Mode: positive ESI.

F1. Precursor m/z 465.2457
1) (465.2444,100%) (C23H38NaO8+ precursor)
2) (249.1096,29%) (C12H18NaO4+)
3) (123.0416,27%) (C5H8NaO2+)
4) (251.1256,15%) (C12H20NaO4+)
5) (125.0960,10%) (C8H13O+)
6) (99.0439,9%) (C5H7O2+)
7) (207.0992,9%) (C10H16NaO3+)
8) (265.1414,8%) (C13H22NaO4+)
9) (365.1937,7%) (C18H30NaO6+)
10) (165.0896,7%)
11) (349.1989,6%) (C18H30NaO5+)
12) (95.0853,6%) (C7H11+)
13) (307.1516,6%) (C15H24NaO5+)
14) (107.0853,6%) (C8H11+)
15) (109.1012,6%) (C8H13+)
16) (163.0734,6%) (C8H12NaO2+)
17) (447.2360,6%) (C23H36NaO7+ loss of H2O)
18) (149.0572,6%) (C7H10NaO2+)
19) (263.1253,5%) (C13H20NaO4+)
20) (93.0699,5%) (C7H9+)
21) (109.0649,5%) (C7H9O+)
22) (291.1199,5%) (C14H20NaO5+)
Tentative composition C23H38NaO8+. (p = 0.56). It comes off at 290 s.

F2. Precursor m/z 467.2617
1) (467.2604,100%) (C23H40NaO8+ precursor)
2) (99.0440,50%) (C5H7O2+)
3) (335.1825,23%) (C17H28NaO5+)
4) (123.0415,21%) (C5H8NaO2+)
5) (251.1253,20%) (C12H20NaO4+)
6) (71.0492,16%) (C4H7O+)
7) (165.0891,13%) (C8H14NaO2+)
8) (225.1094,12%) (C10H18NaO4+)
9) (351.1770,11%) (C17H28NaO6+)
10) (109.0647,9%) (C7H9O+)
11) (449.2527,7%)
12) (83.0493,7%) (C5H7O+)
13) (125.0960,6%) (C8H13O+)
14) (107.0855,6%) (C8H11+)
15) (80.0232,6%)
16) (93.0698,6%) (C7H9+)
17) (123.0801,6%) (C8H11O+)
18) (349.1992,5%) (C18H30NaO5+)
19) (95.0856,5%) (C7H11+)
20) (223.0944,5%) (C10H16NaO4+)
21) (101.0598,5%) (C5H9O2+)
22) (309.1671,5%) (C15H26NaO5+)
Tentative composition C23H40NaO8+. (p = 0.59). It comes off at 285 s.

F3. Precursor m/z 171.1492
1) (171.1490,100%) (C9H19N2O+ precursor)
2) (89.0709,56%) (C3H9N2O+ loss of C6H10)
3) (72.0444,27%) (C3H6NO+ loss of C6H13N)
4) (148.0184,24%)
5) (148.9769,17%)
6) (130.0499,13%)
7) (130.0079,9%)
8) (97.0075,8%)
9) (83.0855,8%) (C6H11+ loss of C3H8N2O)
10) (84.0443,7%) (C4H6NO+ loss of C5H13N)
11) (120.0235,6%)
12) (107.0854,6%) (C8H11+ loss of CH8N2O)
13) (153.0909,6%)
14) (130.9663,6%)
15) (125.0961,5%) (C8H13O+ loss of CH6N2)
16) (97.0647,4%) (C6H9O+ loss of C3H10N2)
17) (135.0806,4%)
18) (93.0699,3%) (C7H9+ loss of C2H10N2O)
19) (69.0699,3%) (C5H9+)
20) (55.0545,3%) (C4H7+)
21) (109.1011,3%) (C8H13+ loss of CH6N2O)
22) (125.9608,3%)
Tentatively 3-Cyclohexyl-1,1-dimethylurea, CN(C)C(=O)NC1CCCCC1 or a related isomer (C9H18N2O, [M+H]+). (p = 0.56). It comes off at 255 s.
Structure candidates for C9H18N2O [M+H]+, most likely first: 3-Cyclohexyl-1,1-dimethylurea, CN(C)C(=O)NC1CCCCC1 (0.47); something else (0.53)

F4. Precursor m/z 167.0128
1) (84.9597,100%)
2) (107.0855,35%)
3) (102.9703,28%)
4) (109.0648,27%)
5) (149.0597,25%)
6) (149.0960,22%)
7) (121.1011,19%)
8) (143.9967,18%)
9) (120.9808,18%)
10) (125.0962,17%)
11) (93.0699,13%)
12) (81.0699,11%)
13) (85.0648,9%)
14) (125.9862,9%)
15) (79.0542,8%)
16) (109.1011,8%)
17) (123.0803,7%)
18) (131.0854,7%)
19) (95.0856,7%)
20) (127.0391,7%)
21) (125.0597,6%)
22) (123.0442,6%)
Likely inorganic or metal-containing ion. This scan alone may not settle the call. (p = 0.78). It comes off at 266 s.

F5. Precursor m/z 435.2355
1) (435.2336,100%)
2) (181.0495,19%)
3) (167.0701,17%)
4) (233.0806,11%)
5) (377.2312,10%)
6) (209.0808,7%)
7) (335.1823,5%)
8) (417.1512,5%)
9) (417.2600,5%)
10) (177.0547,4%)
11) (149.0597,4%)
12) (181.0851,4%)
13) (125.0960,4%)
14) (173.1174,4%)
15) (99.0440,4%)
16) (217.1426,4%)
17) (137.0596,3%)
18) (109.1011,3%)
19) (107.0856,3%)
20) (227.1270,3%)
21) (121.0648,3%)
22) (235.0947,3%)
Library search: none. Candidate ion formulas, none certain: C22H36NaO7+, score 0.08. Low-mass fragments fit 173.1174 C9H17O3+, 125.0960 C8H13O+, 121.0648 C8H9O+, 109.1011 C8H13+, 107.0856 C8H11+, 99.0440 C5H7O2+. It comes off at 263 s.

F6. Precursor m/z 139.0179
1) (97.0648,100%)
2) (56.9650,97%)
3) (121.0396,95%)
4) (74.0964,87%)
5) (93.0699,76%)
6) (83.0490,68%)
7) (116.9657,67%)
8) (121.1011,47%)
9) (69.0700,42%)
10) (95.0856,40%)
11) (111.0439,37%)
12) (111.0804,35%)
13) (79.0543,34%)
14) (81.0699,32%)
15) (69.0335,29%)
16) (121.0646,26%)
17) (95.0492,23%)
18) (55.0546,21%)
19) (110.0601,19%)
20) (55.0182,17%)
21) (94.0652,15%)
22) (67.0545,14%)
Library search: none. No confident formula. Low-mass fragments fit 55.0546 C4H7+. It comes off at 272 s.

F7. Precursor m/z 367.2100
1) (367.2113,100%) (C20H31O6+ precursor)
2) (99.0440,14%) (C5H7O2+)
3) (349.1997,10%) (C20H29O5+ loss of H2O)
4) (267.1573,7%)
5) (165.0906,6%) (C10H13O2+)
6) (59.0494,5%) (C3H7O+)
7) (331.1898,5%) (C20H27O4+ loss of 2 H2O)
8) (109.0648,5%) (C7H9O+)
9) (123.0803,4%) (C8H11O+)
10) (107.0855,4%) (C8H11+)
11) (183.1018,4%) (C10H15O3+)
12) (307.1880,4%)
13) (95.0856,4%) (C7H11+)
14) (71.0492,4%) (C4H7O+)
15) (93.0698,4%) (C7H9+)
16) (123.0417,4%)
17) (101.0597,4%) (C5H9O2+)
18) (135.0805,4%) (C9H11O+)
19) (125.0598,3%) (C7H9O2+)
20) (137.0959,3%) (C9H13O+)
21) (111.0805,3%) (C7H11O+)
22) (149.0959,3%) (C10H13O+)
Tentative composition C20H31O6+. This scan alone may not settle the call. (p = 0.82). It comes off at 255 s.

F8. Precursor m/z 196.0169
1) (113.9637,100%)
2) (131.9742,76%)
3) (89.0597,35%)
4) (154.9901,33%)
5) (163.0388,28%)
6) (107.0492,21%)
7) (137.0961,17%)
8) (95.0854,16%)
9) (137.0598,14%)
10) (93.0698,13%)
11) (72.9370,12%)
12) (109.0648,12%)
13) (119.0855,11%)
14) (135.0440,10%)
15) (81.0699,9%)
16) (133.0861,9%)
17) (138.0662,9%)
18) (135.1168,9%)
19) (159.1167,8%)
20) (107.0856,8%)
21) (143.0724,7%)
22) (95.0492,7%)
Likely iron adduct ion: FeC6H10N3O+. (p = 0.60). It comes off at 266 s.

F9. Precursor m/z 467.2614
1) (467.2607,100%) (C23H40NaO8+ precursor)
2) (251.1252,52%) (C12H20NaO4+)
3) (265.1408,10%) (C13H22NaO4+)
4) (351.1772,10%) (C17H28NaO6+)
5) (449.2515,10%) (C23H38NaO7+ loss of H2O)
6) (293.1359,8%) (C14H22NaO5+)
7) (309.1664,8%) (C15H26NaO5+)
8) (123.0415,6%) (C5H8NaO2+)
9) (207.0994,6%) (C10H16NaO3+)
10) (367.2088,5%) (C18H32NaO6+)
11) (252.1287,5%)
12) (125.0961,5%) (C8H13O+)
13) (233.1146,5%) (C12H18NaO3+)
14) (409.2197,5%) (C20H34NaO7+ loss of C3H6O)
15) (99.0440,4%) (C5H7O2+)
16) (167.0680,4%) (C7H12NaO3+)
17) (291.1566,4%) (C15H24NaO4+)
18) (225.1098,4%) (C10H18NaO4+)
19) (325.1622,4%) (C15H26NaO6+)
20) (209.1155,4%) (C10H18NaO3+)
21) (227.1274,3%) (C12H19O4+)
22) (307.1524,3%) (C15H24NaO5+)
Likely formula C23H40O8 ([M+Na]+, ion C23H40NaO8+). This scan alone may not settle the call. (p = 0.76). It comes off at 259 s.

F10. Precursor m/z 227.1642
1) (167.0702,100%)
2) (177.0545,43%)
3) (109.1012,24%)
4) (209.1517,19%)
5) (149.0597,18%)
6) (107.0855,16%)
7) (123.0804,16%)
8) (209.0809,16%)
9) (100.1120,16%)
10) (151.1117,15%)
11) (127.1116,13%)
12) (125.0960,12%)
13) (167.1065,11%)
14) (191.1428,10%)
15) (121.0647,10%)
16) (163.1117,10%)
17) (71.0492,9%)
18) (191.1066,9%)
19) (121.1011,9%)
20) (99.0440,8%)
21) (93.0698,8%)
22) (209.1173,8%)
Likely formula C13H22O3 ([M+H]+, ion C13H23O3+). Some main peaks are unassigned, so the spectrum may be mixed. It comes off at 255 s.

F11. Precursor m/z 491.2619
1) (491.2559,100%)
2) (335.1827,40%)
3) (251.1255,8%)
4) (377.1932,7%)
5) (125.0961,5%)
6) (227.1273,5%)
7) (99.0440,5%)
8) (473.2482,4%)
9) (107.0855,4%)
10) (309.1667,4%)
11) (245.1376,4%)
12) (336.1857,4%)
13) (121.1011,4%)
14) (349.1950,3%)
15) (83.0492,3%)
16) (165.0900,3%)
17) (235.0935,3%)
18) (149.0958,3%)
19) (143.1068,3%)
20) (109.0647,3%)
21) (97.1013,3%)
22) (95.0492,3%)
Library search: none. No confident formula. Low-mass fragments fit 149.0958 C10H13O+, 143.1068 C8H15O2+, 125.0961 C8H13O+, 121.1011 C9H13+, 109.0647 C7H9O+, 107.0855 C8H11+, 99.0440 C5H7O2+, 97.1013 C7H13+, 95.0492 C6H7O+, 83.0492 C5H7O+. It comes off at 293 s.

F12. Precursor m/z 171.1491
1) (171.1491,100%) (C9H19N2O+ precursor)
2) (89.0709,58%) (C3H9N2O+ loss of C6H10)
3) (72.0444,26%) (C3H6NO+ loss of C6H13N)
4) (148.0184,21%)
5) (148.9769,17%)
6) (97.1012,16%) (C7H13+ loss of C2H6N2O)
7) (83.0855,14%) (C6H11+ loss of C3H8N2O)
8) (130.0499,14%)
9) (125.0960,14%) (C8H13O+ loss of CH6N2)
10) (130.0079,9%)
11) (55.0545,8%) (C4H7+)
12) (97.0076,7%)
13) (84.0443,7%) (C4H6NO+ loss of C5H13N)
14) (107.0855,7%) (C8H11+ loss of CH8N2O)
15) (153.0910,6%)
16) (120.0235,6%)
17) (130.9664,5%)
18) (69.0699,5%) (C5H9+)
19) (109.1010,4%) (C8H13+ loss of CH6N2O)
20) (93.0699,3%) (C7H9+ loss of C2H10N2O)
21) (71.0492,3%) (C4H7O+)
22) (111.0804,3%) (C7H11O+ loss of C2H8N2)
Tentatively 3-Cyclohexyl-1,1-dimethylurea, CN(C)C(=O)NC1CCCCC1 or a related isomer (C9H18N2O, [M+H]+). (p = 0.56). It comes off at 265 s.
Structure candidates for C9H18N2O [M+H]+, most likely first: 3-Cyclohexyl-1,1-dimethylurea, CN(C)C(=O)NC1CCCCC1 (0.47); something else (0.53)

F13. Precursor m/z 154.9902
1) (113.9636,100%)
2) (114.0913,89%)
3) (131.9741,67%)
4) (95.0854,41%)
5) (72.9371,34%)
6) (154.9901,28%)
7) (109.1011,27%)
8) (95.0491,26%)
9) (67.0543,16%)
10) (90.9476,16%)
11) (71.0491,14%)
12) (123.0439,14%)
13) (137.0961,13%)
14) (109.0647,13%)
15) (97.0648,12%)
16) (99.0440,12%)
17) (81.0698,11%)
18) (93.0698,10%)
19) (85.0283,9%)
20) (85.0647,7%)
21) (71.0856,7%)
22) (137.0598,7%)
Likely iron adduct ion: FeC4H7N2O+. This scan alone may not settle the call. (p = 0.93). It comes off at 257 s.

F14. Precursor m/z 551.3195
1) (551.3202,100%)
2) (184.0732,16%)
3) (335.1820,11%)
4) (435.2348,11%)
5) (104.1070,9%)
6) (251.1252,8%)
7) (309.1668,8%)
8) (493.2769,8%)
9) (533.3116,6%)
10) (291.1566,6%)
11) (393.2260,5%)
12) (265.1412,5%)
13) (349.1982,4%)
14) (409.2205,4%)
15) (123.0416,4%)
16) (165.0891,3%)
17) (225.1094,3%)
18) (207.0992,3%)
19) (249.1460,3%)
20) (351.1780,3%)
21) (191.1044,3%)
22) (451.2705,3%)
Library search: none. No confident formula. Low-mass fragments fit 104.1070 C5H14NO+. Possible markers: 104.1070 (choline). It comes off at 284 s.

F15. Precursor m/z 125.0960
1) (125.0968,100%) (C8H13O+ precursor)
2) (107.0854,40%) (C8H11+ loss of H2O)
3) (83.0491,26%) (C5H7O+ loss of C3H6)
4) (81.0700,19%) (C6H9+ loss of C2H4O)
5) (55.0545,19%) (C4H7+ loss of C4H6O)
6) (97.0648,19%) (C6H9O+ loss of C2H4)
7) (79.0541,18%) (C6H7+ loss of C2H6O)
8) (84.9597,16%)
9) (97.0283,16%)
10) (69.0336,15%) (C4H5O+ loss of C4H8)
11) (84.0443,15%)
12) (80.0495,13%)
13) (108.0444,13%)
14) (98.0599,9%)
15) (97.1012,9%) (C7H13+ loss of CO)
16) (55.0181,8%) (C3H3O+ loss of C5H10)
17) (83.0602,7%)
18) (67.0544,6%) (C5H7+ loss of C3H6O)
19) (69.0699,6%) (C5H9+ loss of C3H4O)
20) (84.0556,5%)
21) (107.0603,5%)
22) (83.0854,4%) (C6H11+ loss of C2H2O)
Likely formula C8H12O ([M+H]+, ion C8H13O+). (p = 0.74). It comes off at 285 s.
Structure candidates for C8H12O [M+H]+, most likely first: 5-ethyl-4-methylcyclopent-2-en-1-one, CCC1C(=O)C=CC1C (0.05); 4,5,5-trimethylcyclopent-2-en-1-one, CC1C=CC(=O)C1(C)C (0.04); 2,3-Dimethyl-2-cyclohexen-1-one, CC1=C(C)C(=O)CCC1 (0.04); something else (0.87)

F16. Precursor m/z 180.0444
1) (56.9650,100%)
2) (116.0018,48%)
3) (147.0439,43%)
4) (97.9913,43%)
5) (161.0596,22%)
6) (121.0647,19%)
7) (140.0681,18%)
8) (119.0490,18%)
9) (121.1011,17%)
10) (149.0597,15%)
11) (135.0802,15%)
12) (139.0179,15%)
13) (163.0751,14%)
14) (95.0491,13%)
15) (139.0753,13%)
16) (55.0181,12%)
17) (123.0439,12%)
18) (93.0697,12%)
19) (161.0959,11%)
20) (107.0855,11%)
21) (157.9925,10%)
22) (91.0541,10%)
Likely calcium adduct ion: CaC6H10N3O+. This scan alone may not settle the call. (p = 0.92). It comes off at 279 s.

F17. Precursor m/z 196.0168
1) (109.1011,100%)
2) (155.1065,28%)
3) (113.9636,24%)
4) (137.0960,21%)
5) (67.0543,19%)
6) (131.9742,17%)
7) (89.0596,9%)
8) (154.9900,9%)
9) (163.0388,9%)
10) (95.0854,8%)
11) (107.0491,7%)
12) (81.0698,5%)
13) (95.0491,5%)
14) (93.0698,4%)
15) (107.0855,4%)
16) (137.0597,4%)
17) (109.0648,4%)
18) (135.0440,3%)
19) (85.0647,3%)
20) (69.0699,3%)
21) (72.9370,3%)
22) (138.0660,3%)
Likely iron adduct ion: FeC6H10N3O+. This scan alone may not settle the call. (p = 0.72). It comes off at 289 s.

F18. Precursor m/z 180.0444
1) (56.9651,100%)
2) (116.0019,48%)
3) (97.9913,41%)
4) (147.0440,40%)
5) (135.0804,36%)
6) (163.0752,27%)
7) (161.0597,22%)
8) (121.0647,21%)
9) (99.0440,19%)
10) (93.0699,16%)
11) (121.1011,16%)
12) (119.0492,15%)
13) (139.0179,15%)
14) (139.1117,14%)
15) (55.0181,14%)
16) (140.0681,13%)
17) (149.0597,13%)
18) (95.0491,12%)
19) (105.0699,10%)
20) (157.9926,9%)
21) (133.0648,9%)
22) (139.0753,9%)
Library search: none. No confident formula. Low-mass fragments fit 105.0699 C8H9+, 55.0181 C3H3O+. It comes off at 260 s.

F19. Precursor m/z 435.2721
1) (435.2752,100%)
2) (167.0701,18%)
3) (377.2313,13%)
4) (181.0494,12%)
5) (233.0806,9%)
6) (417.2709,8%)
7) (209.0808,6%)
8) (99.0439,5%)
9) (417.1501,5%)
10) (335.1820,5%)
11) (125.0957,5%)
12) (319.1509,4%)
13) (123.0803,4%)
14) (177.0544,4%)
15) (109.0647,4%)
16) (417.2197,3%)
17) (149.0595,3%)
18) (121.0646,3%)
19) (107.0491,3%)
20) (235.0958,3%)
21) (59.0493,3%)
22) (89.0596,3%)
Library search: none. No confident formula. Low-mass fragments fit 125.0957 C8H13O+, 123.0803 C8H11O+, 121.0646 C8H9O+, 109.0647 C7H9O+, 107.0491 C7H7O+, 99.0439 C5H7O2+, 89.0596 C4H9O2+, 59.0493 C3H7O+. Possible markers: 89.0596 (polyethylene glycol unit). It comes off at 253 s.

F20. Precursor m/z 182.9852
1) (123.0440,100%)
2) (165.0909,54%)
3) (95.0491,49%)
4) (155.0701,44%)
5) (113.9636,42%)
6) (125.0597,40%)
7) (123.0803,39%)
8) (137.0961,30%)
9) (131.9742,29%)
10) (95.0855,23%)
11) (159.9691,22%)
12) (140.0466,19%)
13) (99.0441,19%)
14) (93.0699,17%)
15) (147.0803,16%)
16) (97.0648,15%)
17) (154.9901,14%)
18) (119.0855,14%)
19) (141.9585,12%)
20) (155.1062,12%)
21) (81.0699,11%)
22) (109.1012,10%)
Likely iron adduct ion: FeC5H7N2O2+. This scan alone may not settle the call. (p = 0.86). It comes off at 280 s.

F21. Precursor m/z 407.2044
1) (407.2031,100%) (C20H32NaO7+ precursor)
2) (167.0701,22%) (C9H11O3+)
3) (251.1254,10%) (C12H20NaO4+)
4) (371.1469,7%)
5) (389.1960,6%)
6) (99.0441,5%) (C5H7O2+)
7) (137.0596,5%) (C8H9O2+)
8) (109.0648,5%) (C7H9O+)
9) (59.0494,5%) (C3H7O+)
10) (163.0753,5%) (C10H11O2+)
11) (107.0855,4%) (C8H11+)
12) (123.0805,4%) (C8H11O+)
13) (165.0907,4%) (C10H13O2+)
14) (149.0960,4%) (C10H13O+)
15) (125.0960,4%) (C8H13O+)
16) (131.0492,4%) (C9H7O+)
17) (95.0489,4%) (C6H7O+)
18) (168.0733,4%)
19) (95.0856,3%) (C7H11+)
20) (83.0490,3%) (C5H7O+)
21) (123.0417,3%) (C5H8NaO2+)
22) (153.0908,3%) (C9H13O2+)
Likely formula C20H32O7 ([M+Na]+, ion C20H32NaO7+). (p = 0.82). It comes off at 255 s.

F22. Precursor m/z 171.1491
1) (171.1491,100%) (C9H19N2O+ precursor)
2) (89.0709,53%) (C3H9N2O+ loss of C6H10)
3) (72.0444,26%) (C3H6NO+ loss of C6H13N)
4) (130.0498,15%)
5) (97.1011,13%) (C7H13+ loss of C2H6N2O)
6) (83.0854,13%) (C6H11+ loss of C3H8N2O)
7) (148.0183,13%)
8) (148.9769,12%)
9) (125.0960,10%) (C8H13O+ loss of CH6N2)
10) (55.0545,7%) (C4H7+)
11) (107.0855,7%) (C8H11+ loss of CH8N2O)
12) (84.0443,7%) (C4H6NO+ loss of C5H13N)
13) (130.0078,5%)
14) (153.0909,5%)
15) (97.0076,4%)
16) (130.9661,4%)
17) (69.0699,4%) (C5H9+)
18) (120.0235,4%)
19) (93.0699,4%) (C7H9+ loss of C2H10N2O)
20) (109.1012,3%) (C8H13+ loss of CH6N2O)
21) (81.0698,3%) (C6H9+ loss of C3H10N2O)
22) (111.0804,3%) (C7H11O+ loss of C2H8N2)
Likely formula C9H18N2O ([M+H]+, ion C9H19N2O+). (p = 0.88). It comes off at 287 s.
Structure candidates for C9H18N2O [M+H]+, most likely first: 3-Cyclohexyl-1,1-dimethylurea, CN(C)C(=O)NC1CCCCC1 (0.14); something else (0.86)

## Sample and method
Source given for the study: built environment
Mass spectrometer: Q Exactive
Preparation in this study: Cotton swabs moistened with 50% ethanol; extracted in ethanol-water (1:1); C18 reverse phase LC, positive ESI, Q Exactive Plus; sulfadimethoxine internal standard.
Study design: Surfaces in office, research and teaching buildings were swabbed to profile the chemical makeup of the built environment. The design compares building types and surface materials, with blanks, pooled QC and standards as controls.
Surface location: garbage_can
Extract: 50% ethanol
Setting: office building
Method: C18 positive ESI Q Exactive Plus
Material: metal surface swab
Data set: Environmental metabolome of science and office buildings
Tags: built environment
